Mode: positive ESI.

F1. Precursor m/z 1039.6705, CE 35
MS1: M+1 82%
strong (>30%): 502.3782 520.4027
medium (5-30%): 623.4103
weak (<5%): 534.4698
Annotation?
Tentative composition C52H101N2O14P2+. This ion alone may not settle the call. Much of the strong signal is not assigned to this ion. RT = 4901 s

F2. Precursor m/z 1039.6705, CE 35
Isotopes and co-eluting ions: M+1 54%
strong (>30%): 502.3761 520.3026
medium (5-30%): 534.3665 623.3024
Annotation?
Tentative composition C52H101N2O14P2+. This ion alone may not settle the call. Much of the strong signal is not assigned to this ion. RT = 4902 s

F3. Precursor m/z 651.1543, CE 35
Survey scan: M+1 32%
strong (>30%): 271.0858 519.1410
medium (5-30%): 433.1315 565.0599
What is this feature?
The ion is C29H31O17+. A better scan would help confirm this. Much of the strong signal is not assigned to this ion. RT = 4901 s

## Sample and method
Listed for the study as a whole: Petroselinum crispum, blank sample
Acquired on: LTQ-FT (Thermo Fisher Scientific)
Run details: treatment: greenhouse grown, 34S labeled; tissue: shoot; organism: Petroselinum crispum; cultivar: Paramount
Dataset: LC-MS analysis of parsley
